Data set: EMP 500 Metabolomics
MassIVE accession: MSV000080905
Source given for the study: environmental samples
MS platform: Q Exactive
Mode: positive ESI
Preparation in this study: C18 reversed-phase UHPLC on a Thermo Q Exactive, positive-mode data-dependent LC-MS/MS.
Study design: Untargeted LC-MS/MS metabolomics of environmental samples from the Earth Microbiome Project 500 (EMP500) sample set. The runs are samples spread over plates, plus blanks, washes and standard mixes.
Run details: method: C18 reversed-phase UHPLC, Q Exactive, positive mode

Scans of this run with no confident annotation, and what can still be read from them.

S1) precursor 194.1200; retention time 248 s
peaks = [(58.0656, 17, "C3H8N+ (C8H8O2 lost)"), (87.0442, 1), (89.0597, 16), (95.0491, 3, "C6H7O+ (C5H9NO lost)"), (107.0490, 3, "C7H7O+ (C4H9NO lost)"), (111.9684, 2), (133.0858, 3), (135.0440, 51, "C8H7O2+ (C3H9N lost)"), (136.0473, 2), (149.0595, 1), (167.0703, 4), (194.1174, 100, "C11H16NO2+ precursor")]
Call: Ion C11H16NO2+, likely [M+H]+ of C11H15NO2; structure open.
Candidates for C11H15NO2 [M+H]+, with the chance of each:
Butyl 4-aminobenzoate, CCCCOC(=O)c1ccc(N)cc1 0.20
pentyl pyridine-4-carboxylate, CCCCCOC(=O)c1ccncc1 0.04
something else 0.76

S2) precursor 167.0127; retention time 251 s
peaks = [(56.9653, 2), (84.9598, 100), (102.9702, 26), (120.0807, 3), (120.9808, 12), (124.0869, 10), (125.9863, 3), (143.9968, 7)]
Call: Likely calcium adduct ion: CaC5H7N2O2+.

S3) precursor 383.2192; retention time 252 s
peaks = [(73.0286, 14, "C3H5O2+"), (80.9480, 13), (82.9448, 3), (87.0441, 2, "C4H7O2+"), (89.0597, 4), (98.8973, 2), (130.0500, 2), (133.0863, 3), (179.0674, 4, "C8H12NaO3+"), (182.8108, 2), (383.2193, 100, "C22H32NaO4+ precursor")]
Call: Tentative composition C22H32NaO4+.

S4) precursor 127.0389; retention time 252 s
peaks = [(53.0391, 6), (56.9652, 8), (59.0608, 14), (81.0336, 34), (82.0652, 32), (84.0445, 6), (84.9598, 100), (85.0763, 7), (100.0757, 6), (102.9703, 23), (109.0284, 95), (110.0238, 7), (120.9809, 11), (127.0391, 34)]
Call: The ion is C6H7O3+. This scan alone may not settle the call.

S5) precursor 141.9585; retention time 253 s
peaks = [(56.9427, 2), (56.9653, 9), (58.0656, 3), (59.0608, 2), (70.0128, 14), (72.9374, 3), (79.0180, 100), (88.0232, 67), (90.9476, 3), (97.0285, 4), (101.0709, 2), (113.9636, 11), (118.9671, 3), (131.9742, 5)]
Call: Reads as inorganic or metal-containing ion. This scan alone may not settle the call.

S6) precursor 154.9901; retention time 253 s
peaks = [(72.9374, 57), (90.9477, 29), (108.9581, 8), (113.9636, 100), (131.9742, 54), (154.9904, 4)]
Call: Reads as inorganic or metal-containing ion.

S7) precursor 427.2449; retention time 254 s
peaks = [(73.0286, 8, "C3H5O2+"), (74.0326, 2), (80.9479, 9), (133.0857, 2), (177.1114, 2), (339.1933, 12, "C20H28NaO3+ (C4H8O2 lost)"), (427.2456, 100, "C24H36NaO5+ precursor")]
Call: Tentative composition C24H36NaO5+.
Candidates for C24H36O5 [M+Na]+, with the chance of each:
C=C1C(=O)C23C(O)CC4C(C)(C)CCC(OC(=O)CCC)C4(C)C2CCC1C3O 0.06
CCCC(=O)OC1(C)CCC2C(C)C(=O)OC3(C)CCC=C(C)CC4OC3C2C41 0.05
C=C1CC2OC(C3C(C(C)C)CC(O)C(=C)C23)C(C)(OC(=O)CCC)CCC1=O 0.03
something else 0.86

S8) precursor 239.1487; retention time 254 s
peaks = [(73.0287, 18, "C3H5O2+ (C7H18O4 lost)"), (87.0443, 4, "C4H7O2+ (C6H16O4 lost)"), (89.0597, 100, "C4H9O2+ (piece *CCOCCO)"), (107.0703, 2), (133.0859, 40, "C6H13O3+ (piece *CCOCCOCCO)"), (151.0970, 5, "C6H15O4+ (piece *OCCOCCOCCO)"), (177.1125, 4, "C8H17O4+ (piece *CCOCCOCCOCCO)"), (195.1231, 12, "C8H19O5+ (C2H4O lost)"), (239.1498, 9, "C10H23O6+ precursor")]
Call: Likely pentaethylene glycol, OCCOCCOCCOCCOCCO (C10H22O6, [M+H]+).
Candidates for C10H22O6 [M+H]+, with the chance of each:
pentaethylene glycol, OCCOCCOCCOCCOCCO 0.88
something else 0.12

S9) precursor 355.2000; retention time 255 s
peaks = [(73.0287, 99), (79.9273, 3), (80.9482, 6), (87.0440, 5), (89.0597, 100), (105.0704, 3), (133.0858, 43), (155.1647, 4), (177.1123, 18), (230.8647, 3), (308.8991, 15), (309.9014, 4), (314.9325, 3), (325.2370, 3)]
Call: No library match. Tentative formulas, best first: C17H33NaO4P+ (score 0.12, explains 67%). Low-mass fragments fit 133.0858 C6H13O3+, 89.0597 C4H9O2+, 87.0440 C4H7O2+, 73.0287 C3H5O2+. Often a marker: 133.0858 (polyethylene glycol unit), 89.0597 (polyethylene glycol unit); isomers are possible.

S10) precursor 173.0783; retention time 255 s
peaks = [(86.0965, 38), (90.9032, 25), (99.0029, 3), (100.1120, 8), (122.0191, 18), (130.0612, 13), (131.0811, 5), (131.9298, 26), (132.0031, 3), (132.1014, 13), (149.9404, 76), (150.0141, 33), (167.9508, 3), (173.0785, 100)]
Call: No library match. Formula: undetermined. Low-mass fragments fit 131.0811 C5H11N2O2+.

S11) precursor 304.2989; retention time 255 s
peaks = [(58.0655, 18, "C3H8N+"), (91.0542, 51, "C7H7+"), (92.0572, 2), (212.2372, 27, "C14H30N+ (C7H8 lost)"), (213.2413, 2), (304.2991, 100, "C21H38N+ precursor")]
Call: Likely Benzododecinium, CCCCCCCCCCCC[N+](C)(C)Cc1ccccc1 or a close isomer (C21H38N, [M]+).
Candidates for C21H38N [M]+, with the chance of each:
Benzododecinium, CCCCCCCCCCCC[N+](C)(C)Cc1ccccc1 0.70
something else 0.30

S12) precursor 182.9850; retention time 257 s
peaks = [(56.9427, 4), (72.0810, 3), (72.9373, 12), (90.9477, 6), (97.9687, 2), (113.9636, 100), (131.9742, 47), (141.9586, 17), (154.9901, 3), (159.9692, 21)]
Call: Reads as inorganic or metal-containing ion.

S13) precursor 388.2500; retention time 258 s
peaks = [(79.0544, 5, "C6H7+"), (80.9482, 15), (81.0709, 4), (87.0445, 6, "C4H7O2+"), (89.0598, 100), (93.0702, 5, "C7H9+"), (107.0863, 4), (109.0656, 5, "C7H9O+"), (117.0699, 4), (133.0859, 63), (172.2213, 4), (177.1126, 8), (339.7303, 4), (371.2289, 21)]
Call: Tentative composition C20H38NO4S+. This scan alone may not settle the call.

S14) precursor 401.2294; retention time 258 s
peaks = [(73.0289, 13, "C3H5O2+"), (80.9482, 13), (89.0599, 12), (91.0544, 4, "C7H7+"), (93.0702, 4, "C7H9+"), (117.0699, 10, "C9H9+"), (131.0860, 5, "C10H11+"), (143.0864, 4, "C11H11+"), (166.0536, 3), (173.1326, 3, "C13H17+"), (267.2126, 4), (291.2115, 5), (309.2208, 6, "C22H29O+ (H5NaO4 lost)"), (401.2290, 100, "C22H34NaO5+ precursor")]
Call: Tentative composition C22H34NaO5+.

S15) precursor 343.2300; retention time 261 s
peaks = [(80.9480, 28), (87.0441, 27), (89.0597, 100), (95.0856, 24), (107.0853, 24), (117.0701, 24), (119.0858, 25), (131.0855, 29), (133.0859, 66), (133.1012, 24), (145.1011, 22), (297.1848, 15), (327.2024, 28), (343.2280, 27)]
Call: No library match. Formula: undetermined. Low-mass fragments fit 133.1012 C10H13+, 133.0859 C6H13O3+, 131.0855 C10H11+, 119.0858 C9H11+, 117.0701 C9H9+, 107.0853 C8H11+, 95.0856 C7H11+, 89.0597 C4H9O2+, 87.0441 C4H7O2+. Often a marker: 133.0859 (polyethylene glycol unit), 89.0597 (polyethylene glycol unit); isomers are possible.

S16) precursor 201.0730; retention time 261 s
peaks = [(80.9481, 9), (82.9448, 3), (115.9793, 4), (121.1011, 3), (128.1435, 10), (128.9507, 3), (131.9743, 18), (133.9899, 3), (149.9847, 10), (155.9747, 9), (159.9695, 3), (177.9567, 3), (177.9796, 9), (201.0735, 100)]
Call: Reads as inorganic or metal-containing ion.

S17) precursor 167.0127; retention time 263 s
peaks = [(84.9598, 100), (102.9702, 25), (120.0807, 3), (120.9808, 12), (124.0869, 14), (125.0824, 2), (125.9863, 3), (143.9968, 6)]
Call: Likely calcium adduct ion: CaC5H7N2O2+.

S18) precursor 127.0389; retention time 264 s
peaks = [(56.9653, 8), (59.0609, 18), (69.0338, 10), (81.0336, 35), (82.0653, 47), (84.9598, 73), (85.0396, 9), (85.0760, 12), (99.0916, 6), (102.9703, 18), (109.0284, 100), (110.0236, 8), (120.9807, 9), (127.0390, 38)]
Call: The ion is C6H7O3+.

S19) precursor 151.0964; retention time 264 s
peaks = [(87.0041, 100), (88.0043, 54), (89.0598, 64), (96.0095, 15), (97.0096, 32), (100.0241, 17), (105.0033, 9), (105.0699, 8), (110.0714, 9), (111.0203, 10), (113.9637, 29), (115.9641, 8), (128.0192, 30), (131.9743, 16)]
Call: The ion is C6H15O4+. Some main peaks are unassigned, so the spectrum may be mixed.

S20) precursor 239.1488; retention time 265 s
peaks = [(73.0287, 15, "C3H5O2+ (C7H18O4 lost)"), (87.0441, 4, "C4H7O2+ (C6H16O4 lost)"), (89.0597, 100, "C4H9O2+ (piece *CCOCCO)"), (107.0703, 2), (133.0859, 36, "C6H13O3+ (piece *CCOCCOCCO)"), (151.0967, 2), (195.1228, 11, "C8H19O5+ (C2H4O lost)"), (239.1488, 8, "C10H23O6+ precursor")]
Call: Likely pentaethylene glycol, OCCOCCOCCOCCOCCO (C10H22O6, [M+H]+).
Candidates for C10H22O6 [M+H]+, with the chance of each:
pentaethylene glycol, OCCOCCOCCOCCOCCO 0.88
something else 0.12

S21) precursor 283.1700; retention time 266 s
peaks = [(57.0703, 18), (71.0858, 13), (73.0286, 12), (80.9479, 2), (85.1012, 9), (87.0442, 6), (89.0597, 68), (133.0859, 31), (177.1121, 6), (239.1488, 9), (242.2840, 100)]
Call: The ion is C19H23O2+. May be an in-source fragment. Some main peaks are unassigned, so the spectrum may be mixed.

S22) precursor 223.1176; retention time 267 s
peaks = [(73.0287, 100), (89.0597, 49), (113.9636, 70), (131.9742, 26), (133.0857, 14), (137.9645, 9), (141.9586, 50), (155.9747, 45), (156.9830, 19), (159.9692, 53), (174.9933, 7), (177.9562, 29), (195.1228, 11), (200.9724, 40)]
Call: Tentatively 2-[2-[2-(2-hydroxyethoxy)ethoxy]ethoxy]ethyl formate, O=COCCOCCOCCOCCO (C9H18O6, [M+H]+). Some main peaks are unassigned, so the spectrum may be mixed.

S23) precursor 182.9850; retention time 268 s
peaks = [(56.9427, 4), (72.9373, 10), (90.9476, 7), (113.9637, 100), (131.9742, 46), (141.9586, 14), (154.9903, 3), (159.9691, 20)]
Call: Reads as inorganic or metal-containing ion.

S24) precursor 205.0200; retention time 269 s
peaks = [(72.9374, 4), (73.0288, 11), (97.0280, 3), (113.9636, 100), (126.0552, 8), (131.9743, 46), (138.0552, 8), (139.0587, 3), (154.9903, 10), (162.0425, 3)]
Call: Reads as inorganic or metal-containing ion.

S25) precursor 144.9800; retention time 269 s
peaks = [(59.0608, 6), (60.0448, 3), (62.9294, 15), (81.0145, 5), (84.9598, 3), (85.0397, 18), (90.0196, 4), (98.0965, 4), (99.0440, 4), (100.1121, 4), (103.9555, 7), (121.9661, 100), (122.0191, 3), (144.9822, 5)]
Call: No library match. Formula: undetermined.

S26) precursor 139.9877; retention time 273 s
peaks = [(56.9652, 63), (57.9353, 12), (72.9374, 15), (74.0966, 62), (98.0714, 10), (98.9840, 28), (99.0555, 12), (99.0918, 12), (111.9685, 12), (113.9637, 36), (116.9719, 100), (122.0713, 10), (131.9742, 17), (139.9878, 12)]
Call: Reads as inorganic or metal-containing ion.

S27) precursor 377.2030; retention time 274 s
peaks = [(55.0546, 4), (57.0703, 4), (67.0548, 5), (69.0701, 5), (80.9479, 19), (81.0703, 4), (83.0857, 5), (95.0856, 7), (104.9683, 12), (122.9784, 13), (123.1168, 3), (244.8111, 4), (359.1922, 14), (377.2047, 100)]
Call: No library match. Formula: undetermined. Losses from the precursor: H2O to 359.1922. Low-mass fragments fit 123.1168 C9H15+, 95.0856 C7H11+, 83.0857 C6H11+, 81.0703 C6H9+, 69.0701 C5H9+, 67.0548 C5H7+, 57.0703 C4H9+, 55.0546 C4H7+.

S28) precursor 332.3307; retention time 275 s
peaks = [(58.0656, 20, "C3H8N+"), (80.9479, 22), (82.9447, 4), (86.9445, 4), (91.0541, 56, "C7H7+"), (119.0854, 27, "C9H11+"), (149.0598, 23), (240.2684, 24, "C16H34N+ (C7H8 lost)"), (280.8098, 4), (282.7619, 4), (332.3304, 100, "C23H42N+ precursor")]
Call: Likely Benzyl-dimethyl-tetradecylammonium, CCCCCCCCCCCCCC[N+](C)(C)Cc1ccccc1 or a close isomer (C23H42N, [M]+). Class: Benzene and substituted derivatives.
Candidates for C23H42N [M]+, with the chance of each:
Benzyl-dimethyl-tetradecylammonium, CCCCCCCCCCCCCC[N+](C)(C)Cc1ccccc1 0.89
something else 0.11

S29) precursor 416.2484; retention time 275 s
peaks = [(73.0286, 41, "C3H5O2+"), (80.9481, 6), (86.0902, 3), (89.0597, 100, "C4H9O2+"), (90.0629, 4), (113.0388, 3), (133.0860, 53, "C6H13O3+"), (177.1129, 6, "C8H17O4+"), (205.1080, 4), (221.1378, 3), (243.7509, 3), (371.2262, 5, "C16H35O9+ (CH3NO lost)")]
Call: Ion C17H38NO10+, likely [M+NH4]+ of C17H34O10; structure open.
Candidates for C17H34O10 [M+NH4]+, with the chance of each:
O=COCCOCCOCCOCCOCCOCCOCCOCCO (in silico) 0.21
something else 0.79
